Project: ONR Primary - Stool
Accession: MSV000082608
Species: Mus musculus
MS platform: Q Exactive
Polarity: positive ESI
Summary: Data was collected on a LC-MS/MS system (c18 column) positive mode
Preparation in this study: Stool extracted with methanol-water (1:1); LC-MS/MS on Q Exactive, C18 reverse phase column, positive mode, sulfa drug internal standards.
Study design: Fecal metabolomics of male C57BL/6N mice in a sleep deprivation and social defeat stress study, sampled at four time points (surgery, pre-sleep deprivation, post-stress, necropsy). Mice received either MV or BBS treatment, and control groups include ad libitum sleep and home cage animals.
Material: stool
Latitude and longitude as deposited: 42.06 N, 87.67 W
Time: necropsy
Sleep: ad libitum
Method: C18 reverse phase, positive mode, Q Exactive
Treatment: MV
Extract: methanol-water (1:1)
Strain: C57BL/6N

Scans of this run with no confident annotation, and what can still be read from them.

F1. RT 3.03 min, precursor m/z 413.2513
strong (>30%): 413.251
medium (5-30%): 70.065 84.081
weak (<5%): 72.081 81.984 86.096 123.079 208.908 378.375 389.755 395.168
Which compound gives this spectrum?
Low-mass fragments fit 86.096 C5H12N+, 84.081 C5H10N+, 72.081 C4H10N+, 70.065 C4H8N+.

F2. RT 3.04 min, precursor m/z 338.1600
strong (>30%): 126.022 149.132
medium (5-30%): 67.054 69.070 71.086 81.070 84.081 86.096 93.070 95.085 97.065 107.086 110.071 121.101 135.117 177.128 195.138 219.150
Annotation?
Ion formula probably C17H24NO6+. The call may need more than this one scan.
Assigned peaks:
- 195.138 C12H19O2+ (loss of C5H5NO4)
- 177.128 C12H17O+ (loss of C5H7NO5)
- 149.132 C11H17+ (loss of C6H7NO6)
- 135.117 C10H15+
- 121.101 C9H13+
- 107.086 C8H11+
- 97.065 C6H9O+
- 95.085 C7H11+
- 93.070 C7H9+
- 86.096 C5H12N+
- 84.081 C5H10N+
- 81.070 C6H9+
- 71.086 C5H11+
- 69.070 C5H9+
- 67.054 C5H7+

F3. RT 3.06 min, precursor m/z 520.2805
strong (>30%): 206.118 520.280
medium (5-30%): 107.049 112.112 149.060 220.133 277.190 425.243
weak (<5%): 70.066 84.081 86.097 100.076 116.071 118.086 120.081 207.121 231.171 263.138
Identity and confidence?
Ion formula probably C30H38N3O5+. A better scan would help confirm this.
Assigned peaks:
- 520.280 C30H38N3O5+ precursor
- 425.243 C25H33N2O4+ (loss of C5H5NO)
- 277.190 C16H25N2O2+
- 220.133 C13H18NO2+
- 206.118 C12H16NO2+
- 149.060 C9H9O2+
- 116.071 C5H10NO2+
- 112.112 C7H14N+
- 107.049 C7H7O+

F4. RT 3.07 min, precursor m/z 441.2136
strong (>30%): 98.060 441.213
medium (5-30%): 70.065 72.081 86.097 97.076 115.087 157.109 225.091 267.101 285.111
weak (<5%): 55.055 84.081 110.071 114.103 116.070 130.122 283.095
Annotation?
C23H29N4O5+; most likely C23H28N4O5 as [M+H]+. No structure assigned.
Assigned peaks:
- 441.213 C23H29N4O5+ precursor
- 285.111 C17H17O4+ (loss of C6H12N4O)
- 267.101 C17H15O3+ (loss of C6H14N4O2)
- 225.091 C15H13O2+
- 157.109 C6H13N4O+
- 130.122 C7H16NO+
- 116.070 C5H10NO2+
- 115.087 C5H11N2O+
- 114.103 C5H12N3+
- 110.071 C5H8N3+
- 98.060 C5H8NO+
- 97.076 C5H9N2+
- 86.097 C5H12N+
- 84.081 C5H10N+
- 72.081 C4H10N+
- 70.065 C4H8N+
- 55.055 C4H7+
Chance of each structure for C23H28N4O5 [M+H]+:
- N=C(N)NCCCCNC(=O)C1c2cc(CCC(=O)O)ccc2OC1c1ccc(O)cc1 (in silico): 13%
- N=C(N)NCCCCNC(=O)C1C(c2ccc(O)cc2)C(C(=O)O)C1c1ccc(O)cc1 (in silico): 3%
- none of these: 84%

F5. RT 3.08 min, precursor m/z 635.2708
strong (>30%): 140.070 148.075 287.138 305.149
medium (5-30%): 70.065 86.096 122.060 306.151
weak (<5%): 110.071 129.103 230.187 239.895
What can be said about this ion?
Ion formula probably C31H41N2O12+. What was isolated is the M+2 isotope of that ion.

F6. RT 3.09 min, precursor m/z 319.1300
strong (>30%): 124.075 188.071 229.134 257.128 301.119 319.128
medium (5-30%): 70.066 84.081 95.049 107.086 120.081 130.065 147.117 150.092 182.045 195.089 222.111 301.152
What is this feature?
Mass differences fit H2O to 301.119. Low-mass fragments fit 147.117 C11H15+, 130.065 C9H8N+, 120.081 C8H10N+, 107.086 C8H11+, 95.049 C6H7O+, 84.081 C5H10N+, 70.066 C4H8N+.

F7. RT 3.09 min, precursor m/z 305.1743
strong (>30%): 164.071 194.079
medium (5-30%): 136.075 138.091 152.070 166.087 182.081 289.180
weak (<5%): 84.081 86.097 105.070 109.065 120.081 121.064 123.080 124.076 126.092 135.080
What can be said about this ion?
Composition C18H25O4+; not identified further. This ion alone may not settle the call. Some main peaks are unassigned, so the spectrum may be mixed.

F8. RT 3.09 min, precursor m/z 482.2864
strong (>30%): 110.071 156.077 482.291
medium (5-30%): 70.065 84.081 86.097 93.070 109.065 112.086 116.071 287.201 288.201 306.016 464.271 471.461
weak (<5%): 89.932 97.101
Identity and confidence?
Low-mass fragments fit 116.071 C5H10NO2+, 112.086 C5H10N3+, 110.071 C5H8N3+, 109.065 C7H9O+, 97.101 C7H13+, 93.070 C7H9+, 86.097 C5H12N+, 84.081 C5H10N+, 70.065 C4H8N+. Formula candidates: C24H40N3O7+ 0.20.

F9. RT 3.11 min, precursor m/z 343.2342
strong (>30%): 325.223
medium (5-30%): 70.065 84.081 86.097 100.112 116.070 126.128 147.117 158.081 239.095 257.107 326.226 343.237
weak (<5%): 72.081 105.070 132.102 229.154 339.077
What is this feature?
Mass differences fit H2O to 325.223. Formula candidates: C16H31N4O4+ 0.82. Top candidate: [M+H]+ of C16H30N4O4. Under C16H31N4O4+: main product ions: 325.223 C16H29N4O3+, 158.081 C7H12NO3+, 147.117 C11H15+, 132.102 C6H14NO2+, 126.128 C8H16N+, 116.070 C5H10NO2+, 100.112 C6H14N+, 86.097 C5H12N+, 84.081 C5H10N+, 70.065 C4H8N+.

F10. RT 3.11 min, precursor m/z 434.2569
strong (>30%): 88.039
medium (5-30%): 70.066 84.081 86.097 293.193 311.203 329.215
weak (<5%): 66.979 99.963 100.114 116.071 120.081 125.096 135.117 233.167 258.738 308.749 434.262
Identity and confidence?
Formula candidates: C21H40NO6S+ 0.50. Top candidate: [M+H]+ of C21H39NO6S. Under C21H40NO6S+: main product ions: 329.215 C18H33O3S+, 311.203 C18H31O2S+, 293.193 C18H29OS+, 88.039 C3H6NO2+, 86.097 C5H12N+, 84.081 C5H10N+, 70.066 C4H8N+.

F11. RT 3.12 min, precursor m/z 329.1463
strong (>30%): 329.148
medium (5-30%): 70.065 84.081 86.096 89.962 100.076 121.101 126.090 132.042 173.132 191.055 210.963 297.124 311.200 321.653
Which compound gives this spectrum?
Ion formula probably C16H22N2NaO4+. This ion alone may not settle the call.
Assigned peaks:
- 329.148 C16H22N2NaO4+ precursor
- 191.055 C8H10NNaO3+•
- 173.132 C13H17+ (loss of C3H5N2NaO4)
- 132.042 C6H7NNaO+ (loss of C10H15NO3)
- 126.090 C5H13NNaO+
- 121.101 C9H13+
- 100.076 C5H10NO+
- 86.096 C5H12N+
- 84.081 C5H10N+
- 70.065 C4H8N+

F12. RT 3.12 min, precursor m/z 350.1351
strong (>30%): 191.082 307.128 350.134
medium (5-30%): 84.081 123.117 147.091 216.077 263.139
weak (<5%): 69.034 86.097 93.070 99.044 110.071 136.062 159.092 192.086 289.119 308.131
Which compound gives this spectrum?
C16H20N3O6+; most likely C16H19N3O6 as [M+H]+. No structure assigned.
Assigned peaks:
- 350.134 C16H20N3O6+ precursor
- 307.128 C15H19N2O5+ (loss of HNCO)
- 289.119 C15H17N2O4+ (loss of CH3NO2)
- 263.139 C14H19N2O3+ (loss of C2HNO3)
- 216.077 C11H10N3O2+ (loss of C5H10O4)
- 191.082 C10H11N2O2+ (loss of C6H9NO4)
- 147.091 C9H11N2+
- 123.117 C9H15+
- 99.044 C5H7O2+
- 86.097 C5H12N+
- 84.081 C5H10N+

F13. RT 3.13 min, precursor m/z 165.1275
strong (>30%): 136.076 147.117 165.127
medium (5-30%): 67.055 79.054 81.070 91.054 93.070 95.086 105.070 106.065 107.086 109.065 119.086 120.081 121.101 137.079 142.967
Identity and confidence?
Mass differences fit H2O to 147.117, C2H6O to 119.086, C4H8 to 109.065. Low-mass fragments fit 147.117 C11H15+, 121.101 C9H13+, 120.081 C8H10N+, 119.086 C9H11+, 109.065 C7H9O+, 107.086 C8H11+, 106.065 C7H8N+, 105.070 C8H9+, 95.086 C7H11+, 93.070 C7H9+, 91.054 C7H7+, 81.070 C6H9+, 79.054 C6H7+, 67.055 C5H7+.

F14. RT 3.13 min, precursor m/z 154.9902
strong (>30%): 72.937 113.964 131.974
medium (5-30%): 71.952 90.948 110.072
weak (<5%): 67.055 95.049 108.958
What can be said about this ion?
Reads as inorganic or metal-containing ion.

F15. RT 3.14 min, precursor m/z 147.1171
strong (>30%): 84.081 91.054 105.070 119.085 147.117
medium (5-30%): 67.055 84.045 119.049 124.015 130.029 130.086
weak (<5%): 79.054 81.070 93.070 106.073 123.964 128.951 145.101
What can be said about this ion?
Mass differences fit C2H4 to 119.085, C3H6 to 105.070, C4H8 to 91.054. Low-mass fragments fit 145.101 C11H13+, 119.085 C9H11+, 105.070 C8H9+, 93.070 C7H9+, 91.054 C7H7+, 81.070 C6H9+, 79.054 C6H7+, 67.055 C5H7+.

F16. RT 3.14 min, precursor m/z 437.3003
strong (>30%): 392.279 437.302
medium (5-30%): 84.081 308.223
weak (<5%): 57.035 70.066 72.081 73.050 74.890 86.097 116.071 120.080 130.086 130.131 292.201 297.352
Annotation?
Mass differences fit CH3NO to 392.279. Formula candidates: C24H41N2O5+ 0.89. Top candidate: [M+H]+ of C24H40N2O5. Under C24H41N2O5+: peaks explained: 392.279 C23H38NO4+, 308.223 C18H30NO3+, 130.086 C6H12NO2+, 120.080 C8H10N+, 116.071 C5H10NO2+, 86.097 C5H12N+, 84.081 C5H10N+, 72.081 C4H10N+, 70.066 C4H8N+.

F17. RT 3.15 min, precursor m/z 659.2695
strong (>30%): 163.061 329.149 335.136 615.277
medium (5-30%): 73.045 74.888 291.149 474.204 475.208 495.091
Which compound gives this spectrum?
Ion formula probably C33H40N4NaO9+. Class: Tetrapyrroles and derivatives.
Assigned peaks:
- 615.277 C32H40N4NaO7+ (loss of CO2)
- 329.149 C18H21N2O4+
- 291.149 C19H19N2O+

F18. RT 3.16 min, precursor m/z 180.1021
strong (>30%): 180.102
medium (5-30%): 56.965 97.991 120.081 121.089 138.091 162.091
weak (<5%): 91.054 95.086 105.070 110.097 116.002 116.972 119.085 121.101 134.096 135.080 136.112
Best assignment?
Composition C10H14NO2+; not identified further.
Assigned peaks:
- 180.102 C10H14NO2+ precursor
- 162.091 C10H12NO+ (loss of H2O)
- 138.091 C8H12NO+ (loss of C2H2O)
- 136.112 C9H14N+ (loss of CO2)
- 135.080 C9H11O+ (loss of CH3NO)
- 134.096 C9H12N+ (loss of CH2O2)
- 121.101 C9H13+ (loss of CHNO2)
- 121.089 C8H11N+•
- 120.081 C8H10N+ (loss of C2H4O2)
- 119.085 C9H11+ (loss of CH3NO2)
- 110.097 C7H12N+ (loss of C3H2O2)
- 105.070 C8H9+ (loss of C2H5NO2)
- 95.086 C7H11+ (loss of C3H3NO2)
- 91.054 C7H7+ (loss of C3H7NO2)

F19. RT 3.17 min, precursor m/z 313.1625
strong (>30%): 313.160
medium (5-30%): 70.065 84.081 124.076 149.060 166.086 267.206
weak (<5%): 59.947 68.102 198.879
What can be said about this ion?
Low-mass fragments fit 124.076 C7H10NO+, 84.081 C5H10N+, 70.065 C4H8N+.

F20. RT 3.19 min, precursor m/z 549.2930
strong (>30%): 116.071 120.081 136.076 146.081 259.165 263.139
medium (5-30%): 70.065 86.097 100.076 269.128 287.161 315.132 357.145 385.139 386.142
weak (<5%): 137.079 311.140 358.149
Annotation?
Ion formula probably C27H41N4O8+. A better scan would help confirm this.
Assigned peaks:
- 386.142 C15H22N4O8+•
- 357.145 C19H21N2O5+ (loss of C8H20N2O3)
- 287.161 C13H23N2O5+
- 269.128 C16H17N2O2+
- 263.139 C14H19N2O3+
- 259.165 C12H23N2O4+
- 146.081 C6H12NO3+
- 136.076 C8H10NO+
- 120.081 C8H10N+
- 116.071 C5H10NO2+
- 100.076 C5H10NO+
- 86.097 C5H12N+
- 70.065 C4H8N+

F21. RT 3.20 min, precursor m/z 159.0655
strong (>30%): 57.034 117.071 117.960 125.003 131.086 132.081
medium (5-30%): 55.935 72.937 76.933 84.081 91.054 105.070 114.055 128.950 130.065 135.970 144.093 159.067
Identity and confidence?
Low-mass fragments fit 114.055 C5H8NO2+, 105.070 C8H9+, 91.054 C7H7+, 57.034 C3H5O+.

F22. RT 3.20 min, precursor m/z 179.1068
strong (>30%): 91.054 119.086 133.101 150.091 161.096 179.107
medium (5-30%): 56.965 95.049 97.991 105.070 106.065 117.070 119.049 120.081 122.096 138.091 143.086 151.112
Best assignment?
Mass differences fit H2O to 161.096, 2 H2O to 143.086, CH2O2 to 133.101, C2H4O2 to 119.086. Low-mass fragments fit 151.112 C10H15O+, 150.091 C9H12NO+, 138.091 C8H12NO+, 133.101 C10H13+, 122.096 C8H12N+, 120.081 C8H10N+, 119.086 C9H11+, 117.070 C9H9+, 106.065 C7H8N+, 105.070 C8H9+, 95.049 C6H7O+, 91.054 C7H7+.

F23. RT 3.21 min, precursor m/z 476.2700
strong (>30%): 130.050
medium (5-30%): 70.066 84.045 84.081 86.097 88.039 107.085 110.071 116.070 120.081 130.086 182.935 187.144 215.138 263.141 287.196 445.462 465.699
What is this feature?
Low-mass fragments fit 130.086 C6H12NO2+, 130.050 C5H8NO3+, 120.081 C8H10N+, 116.070 C5H10NO2+, 110.071 C5H8N3+, 107.085 C8H11+, 88.039 C3H6NO2+, 86.097 C5H12N+, 84.081 C5H10N+, 84.045 C4H6NO+, 70.066 C4H8N+.

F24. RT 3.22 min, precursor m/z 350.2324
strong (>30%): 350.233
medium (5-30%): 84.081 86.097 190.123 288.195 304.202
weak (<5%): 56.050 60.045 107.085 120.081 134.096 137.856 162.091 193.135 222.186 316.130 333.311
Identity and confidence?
Ion formula probably C20H32NO4+.
Assigned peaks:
- 350.233 C20H32NO4+ precursor
- 288.195 C18H26NO2+ (loss of C2H6O2)
- 222.186 C14H24NO+ (loss of C6H8O3)
- 190.123 C12H16NO+ (loss of C8H16O3)
- 162.091 C10H12NO+ (loss of C10H20O3)
- 134.096 C9H12N+
- 120.081 C8H10N+
- 107.085 C8H11+
- 86.097 C5H12N+
- 84.081 C5H10N+
- 60.045 C2H6NO+
- 56.050 C3H6N+

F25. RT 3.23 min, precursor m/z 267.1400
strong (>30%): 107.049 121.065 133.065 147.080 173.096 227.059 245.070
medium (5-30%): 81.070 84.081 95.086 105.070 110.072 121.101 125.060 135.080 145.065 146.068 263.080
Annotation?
Low-mass fragments fit 135.080 C9H11O+, 125.060 C7H9O2+, 121.101 C9H13+, 121.065 C8H9O+, 107.049 C7H7O+, 105.070 C8H9+, 95.086 C7H11+, 81.070 C6H9+.
